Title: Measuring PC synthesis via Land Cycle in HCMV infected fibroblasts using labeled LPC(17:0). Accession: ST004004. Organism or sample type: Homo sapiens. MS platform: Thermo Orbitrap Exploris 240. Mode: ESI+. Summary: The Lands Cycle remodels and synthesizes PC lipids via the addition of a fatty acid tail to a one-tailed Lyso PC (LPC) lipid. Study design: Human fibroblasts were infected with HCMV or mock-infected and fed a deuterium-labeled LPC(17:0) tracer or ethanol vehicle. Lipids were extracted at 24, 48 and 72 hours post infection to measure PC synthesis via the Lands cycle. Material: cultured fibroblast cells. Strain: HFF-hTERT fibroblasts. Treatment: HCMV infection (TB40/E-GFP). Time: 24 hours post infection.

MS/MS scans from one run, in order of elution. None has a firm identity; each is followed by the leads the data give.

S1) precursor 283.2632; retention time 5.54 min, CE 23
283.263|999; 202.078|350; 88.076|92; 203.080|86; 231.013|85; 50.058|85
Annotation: Ion formula probably C18H35O2+.

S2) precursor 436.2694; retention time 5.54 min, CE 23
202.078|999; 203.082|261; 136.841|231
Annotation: Ion formula probably C24H38NO6+. Estimated probability 0.54.
Structure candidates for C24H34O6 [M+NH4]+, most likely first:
  COCC(Cc1ccc(OC)c(OC)c1)C(COC)Cc1ccc(OC)c(OC)c1: 10%
  not listed: 90%
Fragment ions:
  202.078 C16H10+•

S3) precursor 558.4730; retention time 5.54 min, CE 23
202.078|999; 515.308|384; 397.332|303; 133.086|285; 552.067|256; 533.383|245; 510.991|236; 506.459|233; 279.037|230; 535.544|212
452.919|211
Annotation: Ion formula C32H64NO6+; adduct and structure open. This scan alone may not settle the call.

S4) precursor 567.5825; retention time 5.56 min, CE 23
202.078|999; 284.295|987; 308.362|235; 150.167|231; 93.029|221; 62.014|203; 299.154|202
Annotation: Ion formula probably C36H75N2O2+. This scan alone may not settle the call.

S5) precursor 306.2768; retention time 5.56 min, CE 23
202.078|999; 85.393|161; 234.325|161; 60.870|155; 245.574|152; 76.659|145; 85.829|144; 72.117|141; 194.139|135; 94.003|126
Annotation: Ion formula probably C18H37NNaO+. Another ion of the same compound would help confirm this. Some main peaks are unassigned, so the spectrum may be mixed.

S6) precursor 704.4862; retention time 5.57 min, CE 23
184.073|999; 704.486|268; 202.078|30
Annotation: A weak lead: PS 31:0, C37H72NO10P, [M+H-H2O]+. Estimated probability 0.60.
Fragment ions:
  704.486 precursor
  184.073 C5H15NO4P+

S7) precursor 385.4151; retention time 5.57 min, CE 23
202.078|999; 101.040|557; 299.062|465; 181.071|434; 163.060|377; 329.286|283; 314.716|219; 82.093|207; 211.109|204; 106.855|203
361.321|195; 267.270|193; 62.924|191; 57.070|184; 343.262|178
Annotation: Ion formula probably C24H53N2O+. This scan alone may not settle the call.

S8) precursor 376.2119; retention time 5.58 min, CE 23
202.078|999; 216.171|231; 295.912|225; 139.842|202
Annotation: Ion formula probably C21H30NO5+. Estimated probability 0.54.
Fragment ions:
  202.078 C16H10+•

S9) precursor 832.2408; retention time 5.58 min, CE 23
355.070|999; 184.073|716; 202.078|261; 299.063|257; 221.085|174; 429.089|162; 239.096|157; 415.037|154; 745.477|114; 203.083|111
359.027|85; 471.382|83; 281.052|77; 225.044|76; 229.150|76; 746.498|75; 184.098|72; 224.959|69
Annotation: Likely siloxane background ion. Estimated probability 0.95.

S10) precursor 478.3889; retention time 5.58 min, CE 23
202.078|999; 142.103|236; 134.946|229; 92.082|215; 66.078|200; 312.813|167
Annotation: Ion formula C29H52NO4+; adduct and structure open. This scan alone may not settle the call. Some main peaks are unassigned, so the spectrum may be mixed. The spectrum may be mixed.

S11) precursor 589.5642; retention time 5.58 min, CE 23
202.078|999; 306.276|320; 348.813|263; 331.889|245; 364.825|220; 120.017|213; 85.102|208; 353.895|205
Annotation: Ion formula probably C36H74N2NaO2+. Another ion of the same compound would help confirm this.

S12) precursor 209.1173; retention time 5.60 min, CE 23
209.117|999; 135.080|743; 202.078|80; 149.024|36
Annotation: Ion C12H17O3+, likely [M+H]+ of C12H16O3; structure open. Estimated probability 0.80.
Fragment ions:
  209.117 precursor
  135.080 C9H11O+

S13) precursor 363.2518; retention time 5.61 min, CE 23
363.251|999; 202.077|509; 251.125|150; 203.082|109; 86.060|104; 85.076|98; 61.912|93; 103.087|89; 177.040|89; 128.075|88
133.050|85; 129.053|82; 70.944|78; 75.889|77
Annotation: Unassigned. The spectrum may be mixed.

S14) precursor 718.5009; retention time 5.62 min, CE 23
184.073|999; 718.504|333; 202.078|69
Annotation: Ion C38H73NO9P+, likely [M+H-H2O]+ of C38H74NO10P; structure open. This scan alone may not settle the call. Estimated probability 0.76.
Fragment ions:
  718.504 precursor
  184.073 C5H15NO4P+

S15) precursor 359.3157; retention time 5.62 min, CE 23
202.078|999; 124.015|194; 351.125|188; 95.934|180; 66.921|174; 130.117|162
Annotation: Ion formula C21H43O4+; adduct and structure open. Another ion of the same compound would help confirm this. Some main peaks are unassigned, so the spectrum may be mixed.

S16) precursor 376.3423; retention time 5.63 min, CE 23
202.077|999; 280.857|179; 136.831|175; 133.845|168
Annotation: Ion formula probably C21H46NO4+.

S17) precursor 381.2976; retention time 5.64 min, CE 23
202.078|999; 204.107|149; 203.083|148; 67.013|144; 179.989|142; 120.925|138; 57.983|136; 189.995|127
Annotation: Ion formula probably C21H42NaO4+. Another ion of the same compound would help confirm this.

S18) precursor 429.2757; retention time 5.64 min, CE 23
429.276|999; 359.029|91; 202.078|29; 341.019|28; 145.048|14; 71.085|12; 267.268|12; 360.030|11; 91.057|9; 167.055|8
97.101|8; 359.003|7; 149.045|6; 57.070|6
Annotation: Likely siloxane background ion. Estimated probability 0.95.

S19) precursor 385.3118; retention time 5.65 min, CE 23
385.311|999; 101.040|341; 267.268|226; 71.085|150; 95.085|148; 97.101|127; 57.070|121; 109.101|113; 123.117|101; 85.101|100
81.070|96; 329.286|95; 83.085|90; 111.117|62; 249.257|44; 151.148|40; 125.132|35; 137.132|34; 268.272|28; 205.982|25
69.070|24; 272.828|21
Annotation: No confident match or formula.

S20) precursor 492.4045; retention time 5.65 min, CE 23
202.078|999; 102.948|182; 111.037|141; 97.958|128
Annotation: Ion formula probably C30H54NO4+. This scan alone may not settle the call.

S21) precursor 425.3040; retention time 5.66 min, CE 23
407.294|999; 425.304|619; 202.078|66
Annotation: Ion formula probably C28H41O3+. This scan alone may not settle the call. Estimated probability 0.90.
Structure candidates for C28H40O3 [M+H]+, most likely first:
  9alpha,11alpha-dihydroxyergosta-4,6,8(14),22-tetraen-3-one, CC(C)C(C)C=CC(C)C1CCC2=C3C=CC4=CC(=O)CCC4(C)C3(O)C(O)CC21C: 12%
  9alpha,15alpha-dihydroxyergosta-4,6,8(14),22-tetraene-3-one, CC(C)C(C)C=CC(C)C1CC(O)C2=C3C=CC4=CC(=O)CCC4(C)C3(O)CCC21C: 5%
  not listed: 83%
Fragment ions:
  425.304 precursor
  407.294 C28H39O2+

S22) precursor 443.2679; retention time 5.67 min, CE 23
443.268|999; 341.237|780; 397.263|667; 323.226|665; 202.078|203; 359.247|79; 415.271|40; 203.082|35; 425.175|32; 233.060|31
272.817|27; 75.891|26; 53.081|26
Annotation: Mass differences fit CH2O2 to 397.263. Candidate ion formulas, none certain: C20H45O6P2+ (76% of fragment height).
